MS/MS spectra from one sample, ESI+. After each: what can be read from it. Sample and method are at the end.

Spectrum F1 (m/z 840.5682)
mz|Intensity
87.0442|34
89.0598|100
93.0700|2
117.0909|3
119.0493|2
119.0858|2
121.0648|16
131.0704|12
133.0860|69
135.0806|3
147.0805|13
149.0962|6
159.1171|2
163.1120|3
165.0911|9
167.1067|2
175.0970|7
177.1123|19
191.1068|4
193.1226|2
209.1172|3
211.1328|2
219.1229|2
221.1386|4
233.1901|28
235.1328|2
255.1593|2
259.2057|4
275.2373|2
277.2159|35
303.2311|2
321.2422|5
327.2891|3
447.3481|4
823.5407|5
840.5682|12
Likely formula C42H78O15 ([M+NH4]+, ion C42H82NO15+). Confidence 0.74. RT = 312 s.
Candidates for C42H78O15 [M+NH4]+, with the chance of each: Triton X-100.14, CC(C)(C)CC(C)(C)c1ccc(OCCOCCOCCOCCOCCOCCOCCOCCOCCOCCOCCOCCOCCOCCO)cc1, p=30%; CCCCCCCCc1ccc(OCCOCCOCCOCCOCCOCCOCCOCCOCCOCCOCCOCCOCCOCCO)cc1, p=15%; something else, p=55%
Peaks: 87.0442 = C4H7O2+; 89.0598 = C4H9O2+; 121.0648 = C8H9O+; 131.0704 = C6H11O3+; 133.0860 = C6H13O3+; 147.0805 = C10H11O+; 149.0962 = C10H13O+; 165.0911 = C10H13O2+; 175.0970 = C8H15O4+; 177.1123 = C8H17O4+; 233.1901 = C16H25O+; 277.2159 = C18H29O2+; 321.2422 = C20H33O3+; 447.3481 = C28H47O4+; 823.5407 = C42H79O15+ (loss of NH3); 840.5682 = C42H82NO15+ precursor

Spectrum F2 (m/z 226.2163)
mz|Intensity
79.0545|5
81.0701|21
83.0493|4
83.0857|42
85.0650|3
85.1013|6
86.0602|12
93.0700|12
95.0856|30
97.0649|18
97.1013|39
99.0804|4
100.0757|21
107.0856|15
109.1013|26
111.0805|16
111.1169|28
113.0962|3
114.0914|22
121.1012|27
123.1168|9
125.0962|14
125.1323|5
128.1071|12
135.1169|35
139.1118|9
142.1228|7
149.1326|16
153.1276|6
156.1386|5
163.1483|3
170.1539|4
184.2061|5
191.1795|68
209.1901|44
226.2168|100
Tentative composition C14H28NO+. Confidence 0.85. RT = 312 s.
Peaks: 79.0545 = C6H7+; 81.0701 = C6H9+; 83.0493 = C5H7O+; 83.0857 = C6H11+; 85.0650 = C5H9O+; 85.1013 = C6H13+; 86.0602 = C4H8NO+; 93.0700 = C7H9+; 95.0856 = C7H11+; 97.0649 = C6H9O+; 97.1013 = C7H13+; 99.0804 = C6H11O+; 100.0757 = C5H10NO+; 107.0856 = C8H11+; 109.1013 = C8H13+; 111.0805 = C7H11O+; 111.1169 = C8H15+; 113.0962 = C7H13O+; 114.0914 = C6H12NO+; 121.1012 = C9H13+; 123.1168 = C9H15+; 125.0962 = C8H13O+; 125.1323 = C9H17+; 128.1071 = C7H14NO+ (loss of C7H14); 139.1118 = C9H15O+ (loss of C5H13N); 142.1228 = C8H16NO+ (loss of C6H12); 149.1326 = C11H17+ (loss of C3H11NO); 153.1276 = C10H17O+ (loss of C4H11N); 156.1386 = C9H18NO+ (loss of C5H10); 163.1483 = C12H19+ (loss of C2H9NO); 170.1539 = C10H20NO+ (loss of C4H8); 184.2061 = C12H26N+ (loss of C2H2O); 191.1795 = C14H23+ (loss of H2O + NH3); 209.1901 = C14H25O+ (loss of NH3); 226.2168 = C14H28NO+ precursor

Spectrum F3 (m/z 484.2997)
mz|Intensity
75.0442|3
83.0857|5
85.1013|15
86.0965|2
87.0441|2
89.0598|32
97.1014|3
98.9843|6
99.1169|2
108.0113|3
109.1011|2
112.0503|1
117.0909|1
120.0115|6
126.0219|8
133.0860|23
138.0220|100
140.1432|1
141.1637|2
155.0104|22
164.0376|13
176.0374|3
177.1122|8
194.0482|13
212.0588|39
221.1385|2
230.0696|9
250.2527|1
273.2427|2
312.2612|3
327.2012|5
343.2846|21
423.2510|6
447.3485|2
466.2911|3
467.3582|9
Low-mass fragments fit 89.0598 C4H9O2+, 85.1013 C6H13+. Formula: undetermined. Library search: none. RT = 303 s

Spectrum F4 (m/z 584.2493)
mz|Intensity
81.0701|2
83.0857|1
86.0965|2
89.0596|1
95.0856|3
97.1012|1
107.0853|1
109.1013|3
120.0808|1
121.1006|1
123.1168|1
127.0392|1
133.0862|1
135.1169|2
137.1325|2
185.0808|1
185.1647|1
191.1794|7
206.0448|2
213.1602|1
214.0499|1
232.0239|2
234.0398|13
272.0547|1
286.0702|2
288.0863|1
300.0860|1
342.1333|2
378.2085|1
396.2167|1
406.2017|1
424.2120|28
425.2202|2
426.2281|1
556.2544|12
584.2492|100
Precursor loses CO to 556.2544. Low-mass fragments fit 137.1325 C10H17+, 135.1169 C10H15+, 109.1013 C8H13+, 95.0856 C7H11+, 86.0965 C5H12N+, 81.0701 C6H9+. Tentative formulas, best first: C31H38NO10+ 0.47. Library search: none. RT = 304 s

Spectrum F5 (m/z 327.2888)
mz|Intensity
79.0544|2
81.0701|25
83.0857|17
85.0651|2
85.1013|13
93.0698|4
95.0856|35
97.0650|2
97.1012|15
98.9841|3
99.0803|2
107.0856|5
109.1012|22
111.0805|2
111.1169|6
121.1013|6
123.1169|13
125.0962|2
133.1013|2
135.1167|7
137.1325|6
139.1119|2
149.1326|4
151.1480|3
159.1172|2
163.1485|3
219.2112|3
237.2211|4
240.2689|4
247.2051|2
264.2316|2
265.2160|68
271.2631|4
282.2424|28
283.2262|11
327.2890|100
Tentatively the lipid MG 17:0 (C20H40O4, [M+H-H2O]+). Confidence 0.58. RT = 303 s.
Peaks: 81.0701 = C6H9+; 83.0857 = C6H11+; 85.1013 = C6H13+; 93.0698 = C7H9+; 95.0856 = C7H11+; 97.1012 = C7H13+; 107.0856 = C8H11+; 109.1012 = C8H13+; 111.1169 = C8H15+; 121.1013 = C9H13+; 123.1169 = C9H15+; 135.1167 = C10H15+; 137.1325 = C10H17+; 149.1326 = C11H17+; 151.1480 = C11H19+; 237.2211 = C16H29O+ (loss of C4H10O2); 265.2160 = C17H29O2+ (loss of C3H10O); 271.2631 = C17H35O2+ (loss of C3H4O); 283.2262 = C17H31O3+ (loss of C3H8); 327.2890 = C20H39O3+ precursor

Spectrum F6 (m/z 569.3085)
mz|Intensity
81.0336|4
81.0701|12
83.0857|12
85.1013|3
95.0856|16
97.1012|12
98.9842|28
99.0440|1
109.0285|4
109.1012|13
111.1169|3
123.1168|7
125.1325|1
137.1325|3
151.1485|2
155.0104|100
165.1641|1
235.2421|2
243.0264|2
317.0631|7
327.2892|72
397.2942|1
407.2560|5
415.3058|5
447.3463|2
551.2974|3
Tentatively the lipid LPI 17:0 (C26H51O12P, [M+H-H2O]+). Confidence 0.61. RT = 305 s.
Peaks: 81.0701 = C6H9+; 83.0857 = C6H11+; 95.0856 = C7H11+; 97.1012 = C7H13+; 98.9842 = H4O4P+; 109.0285 = C6H5O2+; 109.1012 = C8H13+; 123.1168 = C9H15+; 155.0104 = C3H8O5P+; 317.0631 = C9H18O10P+; 327.2892 = C20H39O3+; 407.2560 = C20H40O6P+; 415.3058 = C23H43O6+

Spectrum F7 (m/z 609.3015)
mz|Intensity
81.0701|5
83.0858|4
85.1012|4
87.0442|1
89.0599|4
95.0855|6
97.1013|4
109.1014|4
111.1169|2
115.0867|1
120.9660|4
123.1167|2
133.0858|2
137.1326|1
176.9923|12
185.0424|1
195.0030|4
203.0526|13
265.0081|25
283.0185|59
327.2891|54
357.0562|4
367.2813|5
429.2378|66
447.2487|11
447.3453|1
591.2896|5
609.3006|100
Likely formula C26H51O12P ([M+Na]+, ion C26H51NaO12P+). Class: Glycerophospholipids. Confidence 0.97. RT = 306 s.
Peaks: 81.0701 = C6H9+; 83.0858 = C6H11+; 85.1012 = C6H13+; 89.0599 = C4H9O2+; 95.0855 = C7H11+; 97.1013 = C7H13+; 109.1014 = C8H13+; 176.9923 = C3H7NaO5P+; 195.0030 = C3H9NaO6P+; 203.0526 = C6H12NaO6+; 265.0081 = C6H11NaO8P+; 283.0185 = C6H13NaO9P+; 327.2891 = C20H39O3+; 367.2813 = C20H40NaO4+; 429.2378 = C20H39NaO6P+; 447.2487 = C20H41NaO7P+; 591.2896 = C26H49NaO11P+ (loss of H2O); 609.3006 = C26H51NaO12P+ precursor

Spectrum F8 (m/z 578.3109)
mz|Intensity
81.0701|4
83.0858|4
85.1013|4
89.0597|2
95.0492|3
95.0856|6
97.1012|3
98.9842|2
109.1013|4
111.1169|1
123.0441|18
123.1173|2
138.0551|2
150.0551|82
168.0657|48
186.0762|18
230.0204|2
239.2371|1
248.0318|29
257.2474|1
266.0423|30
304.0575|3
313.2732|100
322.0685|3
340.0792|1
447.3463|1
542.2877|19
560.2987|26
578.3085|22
Precursor loses H2O to 560.2987, 2 H2O to 542.2877. Tentative formulas, best first: C34H44NO7+ 0.61; C27H49NO10P+ 0.32. Under C34H44NO7+: assigned ions: 560.2987 C34H42NO6+, 542.2877 C34H40NO5+, 186.0762 C8H12NO4+, 168.0657 C8H10NO3+, 150.0551 C8H8NO2+, 123.0441 C7H7O2+, 95.0856 C7H11+, 85.1013 C6H13+, 83.0858 C6H11+. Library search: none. RT = 307 s

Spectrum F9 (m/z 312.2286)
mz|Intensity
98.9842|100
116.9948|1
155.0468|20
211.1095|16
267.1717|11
Likely formula C14H31O4P ([M+NH4]+, ion C14H35NO4P+). Confidence 0.72. RT = 310 s.
Candidates for C14H31O4P [M+NH4]+, with the chance of each: dibutyl hexyl phosphate, CCCCCCOP(=O)(OCCCC)OCCCC, p=11%; butyl ethyl octyl phosphate, CCCCCCCCOP(=O)(OCC)OCCCC, p=4%; something else, p=85%
Peaks: 98.9842 = H4O4P+; 155.0468 = C4H12O4P+; 211.1095 = C8H20O4P+; 267.1717 = C12H28O4P+ (loss of C2H7N)

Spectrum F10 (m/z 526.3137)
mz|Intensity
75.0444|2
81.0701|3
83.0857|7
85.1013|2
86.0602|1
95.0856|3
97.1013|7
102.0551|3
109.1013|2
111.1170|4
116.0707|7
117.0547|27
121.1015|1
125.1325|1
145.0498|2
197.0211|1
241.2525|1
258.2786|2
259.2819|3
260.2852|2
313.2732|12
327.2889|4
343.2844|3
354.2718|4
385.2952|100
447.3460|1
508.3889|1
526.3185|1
Tentative composition C24H49NO9P+. Class: Glycerophospholipids. Confidence 0.60. RT = 309 s.
Peaks: 83.0857 = C6H11+; 97.1013 = C7H13+; 116.0707 = C5H10NO2+; 117.0547 = C5H9O3+; 313.2732 = C19H37O3+; 385.2952 = C22H41O5+; 526.3185 = C24H49NO9P+ precursor

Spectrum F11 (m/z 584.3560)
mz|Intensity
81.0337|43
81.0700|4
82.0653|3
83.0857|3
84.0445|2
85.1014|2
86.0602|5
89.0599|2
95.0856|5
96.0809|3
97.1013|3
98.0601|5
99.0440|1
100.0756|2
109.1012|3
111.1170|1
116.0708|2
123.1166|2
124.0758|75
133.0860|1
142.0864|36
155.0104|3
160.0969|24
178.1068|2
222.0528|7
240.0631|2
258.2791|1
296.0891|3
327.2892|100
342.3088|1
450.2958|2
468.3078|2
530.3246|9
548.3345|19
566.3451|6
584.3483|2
Precursor loses 2 H2O to 548.3345. Low-mass fragments fit 86.0602 C4H8NO+, 81.0337 C5H5O+. Tentative formulas, best first: C27H55NO10P+ 0.49; C34H50NO7+ 0.31; C32H51NNaO7+ 0.12. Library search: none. RT = 312 s

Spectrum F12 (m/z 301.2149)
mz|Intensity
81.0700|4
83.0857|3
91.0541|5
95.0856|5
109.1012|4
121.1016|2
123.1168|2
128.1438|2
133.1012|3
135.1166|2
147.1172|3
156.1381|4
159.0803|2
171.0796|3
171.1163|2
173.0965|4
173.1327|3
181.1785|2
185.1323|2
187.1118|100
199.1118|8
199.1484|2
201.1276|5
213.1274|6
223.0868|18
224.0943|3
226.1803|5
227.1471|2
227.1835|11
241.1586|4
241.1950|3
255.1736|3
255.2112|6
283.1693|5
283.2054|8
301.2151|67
Likely formula C20H28O2 ([M+H]+, ion C20H29O2+). Class: Prenol lipids. Confidence 0.83. RT = 311 s.
Peaks: 91.0541 = C7H7+; 95.0856 = C7H11+; 109.1012 = C8H13+; 173.0965 = C12H13O+; 187.1118 = C13H15O+; 199.1118 = C14H15O+; 201.1276 = C14H17O+; 213.1274 = C15H17O+ (loss of C5H12O); 241.1586 = C17H21O+ (loss of C3H8O); 255.2112 = C19H27+ (loss of CH2O2); 283.2054 = C20H27O+ (loss of H2O); 301.2151 = C20H29O2+ precursor

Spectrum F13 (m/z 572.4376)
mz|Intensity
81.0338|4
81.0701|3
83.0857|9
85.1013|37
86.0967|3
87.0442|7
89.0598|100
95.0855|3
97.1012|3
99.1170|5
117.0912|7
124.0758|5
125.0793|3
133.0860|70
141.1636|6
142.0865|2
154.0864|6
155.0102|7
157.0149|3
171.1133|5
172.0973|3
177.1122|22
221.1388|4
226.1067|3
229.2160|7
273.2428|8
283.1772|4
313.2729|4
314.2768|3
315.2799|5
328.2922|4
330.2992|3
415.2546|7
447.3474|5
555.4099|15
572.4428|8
Tentatively CCCCCCCCCCOCCOCCOCCOCCOCCOCCOCCOCCOCCO or a related isomer (C28H58O10, [M+NH4]+). Class: Organooxygen compounds. Confidence 0.54. RT = 306 s.
Candidates for C28H58O10 [M+NH4]+, with the chance of each: CCCCCCCCCCOCCOCCOCCOCCOCCOCCOCCOCCOCCO, p=54%; CC(C)CCCCCCCOCCOCCOCCOCCOCCOCCOCCOCCOCCO, p=3%; something else, p=43%
Peaks: 83.0857 = C6H11+; 85.1013 = C6H13+; 87.0442 = C4H7O2+; 89.0598 = C4H9O2+; 99.1170 = C7H15+; 117.0912 = C6H13O2+; 133.0860 = C6H13O3+; 141.1636 = C10H21+; 154.0864 = C8H12NO2+; 177.1122 = C8H17O4+; 229.2160 = C14H29O2+; 273.2428 = C16H33O3+; 415.2546 = C18H39O10+; 555.4099 = C28H59O10+ (loss of NH3); 572.4428 = C28H62NO10+ precursor

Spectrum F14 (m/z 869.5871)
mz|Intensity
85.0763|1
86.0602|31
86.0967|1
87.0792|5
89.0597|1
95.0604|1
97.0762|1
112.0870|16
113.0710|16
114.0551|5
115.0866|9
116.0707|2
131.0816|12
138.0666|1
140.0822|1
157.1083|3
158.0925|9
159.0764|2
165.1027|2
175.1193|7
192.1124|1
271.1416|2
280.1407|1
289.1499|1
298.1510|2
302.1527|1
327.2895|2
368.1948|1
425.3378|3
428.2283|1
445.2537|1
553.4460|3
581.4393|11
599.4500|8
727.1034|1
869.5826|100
Low-mass fragments fit 159.0764 C6H11N2O3+, 157.1083 C6H13N4O+, 131.0816 C5H11N2O2+, 116.0707 C5H10NO2+, 115.0866 C5H11N2O+, 114.0551 C5H8NO2+, 113.0710 C5H9N2O+, 86.0602 C4H8NO+. Formula: undetermined. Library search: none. RT = 303 s

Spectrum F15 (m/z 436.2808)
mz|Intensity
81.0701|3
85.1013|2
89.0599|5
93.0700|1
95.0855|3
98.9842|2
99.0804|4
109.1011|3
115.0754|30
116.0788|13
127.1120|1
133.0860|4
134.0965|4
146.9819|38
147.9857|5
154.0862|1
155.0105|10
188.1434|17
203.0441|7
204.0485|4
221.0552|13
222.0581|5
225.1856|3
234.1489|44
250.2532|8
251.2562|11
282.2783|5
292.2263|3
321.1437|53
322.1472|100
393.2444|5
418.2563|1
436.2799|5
Tentative composition C21H43NO6P+. This scan alone may not settle the call. RT = 308 s

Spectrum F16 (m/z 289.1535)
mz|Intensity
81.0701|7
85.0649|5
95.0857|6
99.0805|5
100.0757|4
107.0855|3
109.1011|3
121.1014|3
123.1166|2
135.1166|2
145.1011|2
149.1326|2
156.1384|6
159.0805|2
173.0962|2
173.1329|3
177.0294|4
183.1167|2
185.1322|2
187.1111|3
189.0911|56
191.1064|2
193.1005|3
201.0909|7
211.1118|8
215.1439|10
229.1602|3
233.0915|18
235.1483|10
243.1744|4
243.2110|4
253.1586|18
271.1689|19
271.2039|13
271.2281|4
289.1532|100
Probably not a sample metabolite as such: calcium adduct ion, CaC10H28NO4Na+. Confidence 0.50. RT = 310 s

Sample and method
Species: Amycolatopsis
Acquired on: Q-Exactive
Study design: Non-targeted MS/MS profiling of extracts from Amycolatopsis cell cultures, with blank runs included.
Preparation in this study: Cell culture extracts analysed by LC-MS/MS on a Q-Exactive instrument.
Method: Q-Exactive LC-MS/MS
Material: cell culture extract
Project: Amycolatopsis Extracts
Keywords: Amycolatopsis, LC-MS/MS, extracts
Accession: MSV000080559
